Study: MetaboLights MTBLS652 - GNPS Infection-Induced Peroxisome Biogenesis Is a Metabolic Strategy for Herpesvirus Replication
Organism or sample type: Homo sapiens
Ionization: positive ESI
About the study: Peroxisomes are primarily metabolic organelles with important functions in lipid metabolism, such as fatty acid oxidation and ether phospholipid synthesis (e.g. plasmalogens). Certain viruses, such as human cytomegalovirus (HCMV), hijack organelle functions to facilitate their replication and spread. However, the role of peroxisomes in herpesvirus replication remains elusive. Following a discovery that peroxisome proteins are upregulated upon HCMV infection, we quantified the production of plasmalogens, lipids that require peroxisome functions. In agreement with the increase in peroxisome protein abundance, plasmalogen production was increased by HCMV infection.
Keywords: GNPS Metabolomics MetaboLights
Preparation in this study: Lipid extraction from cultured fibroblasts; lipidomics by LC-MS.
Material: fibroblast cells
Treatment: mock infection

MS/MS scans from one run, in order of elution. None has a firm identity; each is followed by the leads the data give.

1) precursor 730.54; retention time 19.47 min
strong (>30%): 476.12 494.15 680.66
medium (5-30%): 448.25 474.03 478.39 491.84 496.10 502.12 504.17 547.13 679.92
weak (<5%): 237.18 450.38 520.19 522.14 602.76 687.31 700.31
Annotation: Best ion formula, uncertain: C40H77NO8P+.

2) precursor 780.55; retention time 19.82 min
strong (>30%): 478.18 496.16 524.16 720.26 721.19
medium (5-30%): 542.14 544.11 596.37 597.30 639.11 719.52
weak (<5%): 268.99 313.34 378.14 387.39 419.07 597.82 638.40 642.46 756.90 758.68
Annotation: Best ion formula, uncertain: C44H79NO8P+.

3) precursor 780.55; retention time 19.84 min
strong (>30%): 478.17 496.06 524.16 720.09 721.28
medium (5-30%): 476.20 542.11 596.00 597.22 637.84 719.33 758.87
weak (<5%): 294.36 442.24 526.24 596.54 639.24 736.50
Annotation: Best ion formula, uncertain: C44H79NO8P+.

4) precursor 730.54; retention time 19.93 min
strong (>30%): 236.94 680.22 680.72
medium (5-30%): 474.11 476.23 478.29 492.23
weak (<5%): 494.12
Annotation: Best ion formula, uncertain: C40H77NO8P+. A better scan would help confirm this.

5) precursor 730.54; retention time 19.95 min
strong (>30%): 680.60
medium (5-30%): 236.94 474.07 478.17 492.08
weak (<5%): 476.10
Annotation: Best ion formula, uncertain: C40H77NO8P+. A better scan would help confirm this.

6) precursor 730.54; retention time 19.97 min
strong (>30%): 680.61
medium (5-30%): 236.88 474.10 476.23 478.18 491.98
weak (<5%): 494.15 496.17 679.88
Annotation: Best ion formula, uncertain: C40H77NO8P+. A better scan would help confirm this.

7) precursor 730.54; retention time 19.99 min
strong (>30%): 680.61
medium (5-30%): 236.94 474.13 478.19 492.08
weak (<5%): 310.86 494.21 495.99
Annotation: Best ion formula, uncertain: C40H77NO8P+. A better scan would help confirm this.

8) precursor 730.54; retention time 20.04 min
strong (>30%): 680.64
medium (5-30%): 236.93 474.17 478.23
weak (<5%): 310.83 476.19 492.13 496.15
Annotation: Best ion formula, uncertain: C40H77NO8P+. A better scan would help confirm this.

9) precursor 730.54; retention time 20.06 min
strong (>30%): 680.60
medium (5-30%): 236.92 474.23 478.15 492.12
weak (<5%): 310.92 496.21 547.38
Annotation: Best ion formula, uncertain: C40H77NO8P+. A better scan would help confirm this.

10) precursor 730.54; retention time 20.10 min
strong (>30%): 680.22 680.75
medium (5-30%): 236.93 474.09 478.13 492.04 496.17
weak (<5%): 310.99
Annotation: Best ion formula, uncertain: C40H77NO8P+. A better scan would help confirm this.

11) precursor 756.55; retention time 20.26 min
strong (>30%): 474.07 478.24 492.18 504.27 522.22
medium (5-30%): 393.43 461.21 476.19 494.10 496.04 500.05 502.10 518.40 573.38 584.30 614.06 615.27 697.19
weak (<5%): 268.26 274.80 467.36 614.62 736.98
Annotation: Tentatively the lipid PC 34:3 (C42H78NO8P, [M+H]+).

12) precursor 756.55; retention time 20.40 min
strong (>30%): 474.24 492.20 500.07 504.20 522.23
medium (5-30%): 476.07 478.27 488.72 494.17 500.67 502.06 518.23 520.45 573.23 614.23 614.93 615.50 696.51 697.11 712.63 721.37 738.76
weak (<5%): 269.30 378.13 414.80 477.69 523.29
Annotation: Best ion formula, uncertain: C42H79NO8P+. A better scan would help confirm this.

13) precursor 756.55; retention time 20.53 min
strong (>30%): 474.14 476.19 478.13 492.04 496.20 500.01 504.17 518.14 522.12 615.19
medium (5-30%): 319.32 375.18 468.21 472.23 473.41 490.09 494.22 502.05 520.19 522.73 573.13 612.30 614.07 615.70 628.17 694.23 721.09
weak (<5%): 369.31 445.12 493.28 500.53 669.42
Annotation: Best ion formula, uncertain: C42H79NO8P+. A better scan would help confirm this.

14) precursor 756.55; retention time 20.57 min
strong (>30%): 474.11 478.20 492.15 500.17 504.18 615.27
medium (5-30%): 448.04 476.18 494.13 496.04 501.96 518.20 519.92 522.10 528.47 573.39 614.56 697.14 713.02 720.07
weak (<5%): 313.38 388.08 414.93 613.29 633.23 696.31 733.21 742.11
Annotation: Best ion formula, uncertain: C42H79NO8P+. A better scan would help confirm this.

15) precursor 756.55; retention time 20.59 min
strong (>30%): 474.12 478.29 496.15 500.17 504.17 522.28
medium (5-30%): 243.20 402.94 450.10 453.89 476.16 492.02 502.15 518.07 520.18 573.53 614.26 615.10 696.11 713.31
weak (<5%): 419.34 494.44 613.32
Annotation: Best ion formula, uncertain: C42H79NO8P+.

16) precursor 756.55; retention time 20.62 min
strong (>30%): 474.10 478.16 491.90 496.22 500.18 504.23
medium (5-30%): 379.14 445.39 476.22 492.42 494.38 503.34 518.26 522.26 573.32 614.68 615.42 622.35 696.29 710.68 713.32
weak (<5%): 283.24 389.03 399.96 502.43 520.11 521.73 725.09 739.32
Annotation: Best ion formula, uncertain: C42H79NO8P+. A better scan would help confirm this.
